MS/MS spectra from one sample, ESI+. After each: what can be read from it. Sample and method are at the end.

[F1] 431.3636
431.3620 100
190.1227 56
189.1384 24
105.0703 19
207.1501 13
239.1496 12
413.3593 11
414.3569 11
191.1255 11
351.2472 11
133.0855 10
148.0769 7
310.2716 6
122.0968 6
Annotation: Likely formula C27H46N2O2 ([M+H]+, ion C27H47N2O2+). tR 8.0 min.
Peak formulas, by exact mass: 105.0703 = C8H9+; 122.0968 = C8H12N+; 189.1384 = C12H17N2+; 190.1227 = C12H16NO+; 207.1501 = C12H19N2O+; 431.3620 = C27H47N2O2+ precursor
Possible structures for C27H46N2O2 [M+H]+ (probability): CCCCCCCCCCCCCCC(=O)NCCCC(=O)NCCc1ccccc1 (in silico) 0.12; something else 0.88

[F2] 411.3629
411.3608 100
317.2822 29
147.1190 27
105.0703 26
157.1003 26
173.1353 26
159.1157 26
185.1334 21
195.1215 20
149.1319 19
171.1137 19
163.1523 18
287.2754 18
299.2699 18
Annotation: Tentative composition C29H47O+. tR 8.2 min.

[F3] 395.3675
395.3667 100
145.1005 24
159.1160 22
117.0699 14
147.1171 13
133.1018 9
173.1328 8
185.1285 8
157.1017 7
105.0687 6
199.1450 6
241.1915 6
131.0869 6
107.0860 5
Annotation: Tentative composition C29H47+. tR 8.2 min.
Peak formulas, by exact mass: 105.0687 = C8H9+; 107.0860 = C8H11+; 117.0699 = C9H9+; 133.1018 = C10H13+; 145.1005 = C11H13+; 147.1171 = C11H15+; 157.1017 = C12H13+; 159.1160 = C12H15+; 173.1328 = C13H17+; 395.3667 = C29H47+ precursor
Possible structures (probability): Ikshusterol, CCC(CCC(C)C1CCC2C3C(O)C=C4CC(O)CCC4(C)C3CCC12C)C(C)C as [M+H-2H2O]+ 0.19; Stigmast-4-ene-3,6-diol, CCC(CCC(C)C1CCC2C3CC(O)C4=CC(O)CCC4(C)C3CCC12C)C(C)C as [M+H-2H2O]+ 0.04; CCC(CCC(C)C1CCC2C3C=CC4=CC=CCC4(C)C3CCC12C)C(C)C as [M+H]+ 0.04; something else 0.73

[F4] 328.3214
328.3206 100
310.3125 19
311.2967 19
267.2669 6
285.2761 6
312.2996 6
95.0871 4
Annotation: Tentative composition C20H42NO2+. The call may need more than this one scan. tR 8.3 min.

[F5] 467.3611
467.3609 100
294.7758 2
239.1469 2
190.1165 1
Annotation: Composition C28H48N2NaO2+; not identified further. This ion alone may not settle the call. tR 8.5 min.

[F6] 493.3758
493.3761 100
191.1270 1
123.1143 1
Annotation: Likely formula C30H50N2O2 ([M+Na]+, ion C30H50N2NaO2+). This ion alone may not settle the call. tR 8.7 min.

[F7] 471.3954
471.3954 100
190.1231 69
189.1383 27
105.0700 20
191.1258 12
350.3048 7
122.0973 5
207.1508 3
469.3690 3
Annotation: Likely formula C30H50N2O2 ([M+H]+, ion C30H51N2O2+). tR 8.7 min.
Peak formulas, by exact mass: 105.0700 = C8H9+; 122.0973 = C8H12N+; 189.1383 = C12H17N2+; 190.1231 = C12H16NO+; 350.3048 = C22H40NO2+; 471.3954 = C30H51N2O2+ precursor
Possible structures for C30H50N2O2 [M+H]+ (probability): CCCCCCCCC=CCCCCCCCC(=O)NCCCC(=O)NCCc1ccccc1 (in silico) 0.19; something else 0.81

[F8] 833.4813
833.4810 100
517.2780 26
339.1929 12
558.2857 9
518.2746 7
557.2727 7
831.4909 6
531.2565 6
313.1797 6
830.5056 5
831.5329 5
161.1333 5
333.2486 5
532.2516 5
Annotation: Fragments with one fitting formula: 161.1333 C12H17+. No formula scored well. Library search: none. tR 8.7 min.

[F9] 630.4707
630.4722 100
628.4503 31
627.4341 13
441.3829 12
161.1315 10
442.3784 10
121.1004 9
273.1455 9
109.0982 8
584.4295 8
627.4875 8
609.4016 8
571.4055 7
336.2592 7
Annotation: Losses from the precursor: C2H6O to 584.4295. Fragments with one fitting formula: 121.1004 C9H13+. No formula scored well. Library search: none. tR 8.7 min.

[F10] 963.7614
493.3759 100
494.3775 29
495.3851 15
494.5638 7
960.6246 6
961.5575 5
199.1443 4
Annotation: Likely formula C30H50N2O2 ([2M+Na]+, ion C60H100N4NaO4+). This ion alone may not settle the call. tR 8.7 min.
Peak formulas, by exact mass: 494.5638 = C34H72N+

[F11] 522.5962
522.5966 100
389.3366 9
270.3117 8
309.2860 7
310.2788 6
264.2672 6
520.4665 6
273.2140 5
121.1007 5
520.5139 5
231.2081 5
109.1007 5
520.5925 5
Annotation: Tentative composition C36H76N+. A better scan would help confirm this. tR 8.8 min.

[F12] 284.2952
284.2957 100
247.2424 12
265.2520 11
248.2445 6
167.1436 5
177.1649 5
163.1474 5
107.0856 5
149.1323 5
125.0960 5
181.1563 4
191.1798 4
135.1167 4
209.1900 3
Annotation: Likely formula C18H37NO ([M+H]+, ion C18H38NO+). tR 8.9 min.

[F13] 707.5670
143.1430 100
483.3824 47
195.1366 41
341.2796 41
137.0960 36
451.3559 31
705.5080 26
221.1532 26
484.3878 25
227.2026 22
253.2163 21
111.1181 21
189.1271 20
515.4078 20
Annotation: Candidate ion formulas, none certain: C38H80N2O7P+ 0.08. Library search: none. tR 8.9 min.

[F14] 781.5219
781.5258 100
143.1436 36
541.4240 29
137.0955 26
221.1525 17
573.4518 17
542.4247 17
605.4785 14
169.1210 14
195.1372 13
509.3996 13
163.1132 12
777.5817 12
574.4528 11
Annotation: Fragments with one fitting formula: 143.1436 C9H19O+. No formula scored well. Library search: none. tR 9.0 min.

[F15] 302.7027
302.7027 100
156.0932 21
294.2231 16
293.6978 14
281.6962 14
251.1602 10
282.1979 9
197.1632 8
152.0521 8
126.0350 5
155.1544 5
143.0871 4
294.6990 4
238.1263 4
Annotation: No formula scored well. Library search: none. tR 9.1 min.

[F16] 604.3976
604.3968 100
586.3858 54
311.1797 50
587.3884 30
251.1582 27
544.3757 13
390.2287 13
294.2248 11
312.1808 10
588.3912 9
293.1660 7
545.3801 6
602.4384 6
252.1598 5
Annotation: Losses from the precursor: H2O to 586.3858, C2H4O2 to 544.3757. No formula scored well. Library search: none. tR 9.1 min.

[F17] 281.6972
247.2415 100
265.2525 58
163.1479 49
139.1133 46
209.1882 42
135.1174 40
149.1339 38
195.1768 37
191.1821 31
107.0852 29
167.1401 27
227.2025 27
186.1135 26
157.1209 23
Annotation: No formula scored well. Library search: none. tR 9.1 min.

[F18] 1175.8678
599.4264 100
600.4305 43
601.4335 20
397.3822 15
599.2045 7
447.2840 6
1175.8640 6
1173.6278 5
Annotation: Composition C70H120NaO12+; not identified further. Some main peaks are unassigned, so the spectrum may be mixed. tR 9.7 min.

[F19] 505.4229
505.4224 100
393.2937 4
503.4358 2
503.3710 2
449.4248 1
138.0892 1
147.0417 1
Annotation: Composition C30H58NaO4+; not identified further. This ion alone may not settle the call. tR 9.9 min.

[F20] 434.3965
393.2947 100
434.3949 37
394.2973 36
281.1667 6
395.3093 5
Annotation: Composition C26H53NNaO2+; not identified further. This ion alone may not settle the call. Some main peaks are unassigned, so the spectrum may be mixed. tR 9.9 min.

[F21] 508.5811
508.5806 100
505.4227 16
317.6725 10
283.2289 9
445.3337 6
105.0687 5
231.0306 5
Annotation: Tentative composition C35H74N+. A better scan would help confirm this. tR 10.1 min.

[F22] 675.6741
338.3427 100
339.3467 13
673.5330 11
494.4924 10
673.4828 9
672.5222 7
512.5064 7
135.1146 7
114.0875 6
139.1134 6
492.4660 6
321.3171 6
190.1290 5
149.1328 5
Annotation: The ion at 338.3427 would be the monomer if this is a proton-bound dimer. Candidate ion formulas, none certain: C44H87N2O2+ 0.15. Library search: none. tR 10.2 min.

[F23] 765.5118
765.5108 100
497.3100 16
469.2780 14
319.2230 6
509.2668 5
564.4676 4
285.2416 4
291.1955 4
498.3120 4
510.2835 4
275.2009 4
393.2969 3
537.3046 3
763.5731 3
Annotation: No formula scored well. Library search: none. tR 10.3 min.

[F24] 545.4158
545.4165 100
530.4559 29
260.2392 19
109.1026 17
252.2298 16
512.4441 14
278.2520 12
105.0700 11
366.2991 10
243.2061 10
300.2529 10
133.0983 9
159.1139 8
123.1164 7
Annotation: Fragments with one fitting formula: 123.1164 C9H15+, 105.0700 C8H9+. No formula scored well. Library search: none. tR 10.7 min.

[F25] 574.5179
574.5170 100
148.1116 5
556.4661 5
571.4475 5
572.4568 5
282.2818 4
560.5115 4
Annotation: Composition C35H69NNaO3+; not identified further. This ion alone may not settle the call. tR 10.7 min.

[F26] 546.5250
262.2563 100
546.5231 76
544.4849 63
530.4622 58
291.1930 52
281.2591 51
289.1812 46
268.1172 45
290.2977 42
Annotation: Composition C36H68NO2+; not identified further. This ion alone may not settle the call. tR 10.9 min.

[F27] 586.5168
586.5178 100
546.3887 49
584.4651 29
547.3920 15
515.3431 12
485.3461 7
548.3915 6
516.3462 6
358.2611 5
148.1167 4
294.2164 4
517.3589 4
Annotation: Composition C36H69NNaO3+; not identified further. This ion alone may not settle the call. Some main peaks are unassigned, so the spectrum may be mixed. tR 10.9 min.

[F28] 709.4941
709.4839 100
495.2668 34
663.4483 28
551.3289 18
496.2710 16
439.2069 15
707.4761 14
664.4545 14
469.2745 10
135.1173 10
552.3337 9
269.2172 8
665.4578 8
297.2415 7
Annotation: Losses from the precursor: C2H6O to 663.4483. Fragments with one fitting formula: 135.1173 C10H15+. No formula scored well. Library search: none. tR 11.3 min.

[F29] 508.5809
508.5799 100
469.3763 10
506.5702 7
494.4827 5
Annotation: Tentative composition C35H74N+. A better scan would help confirm this. tR 12.3 min.

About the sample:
Organism or sample type: Cyanobacteria
Acquired on: maXis
Dataset: Cyanobacteria Plate 32 33 34
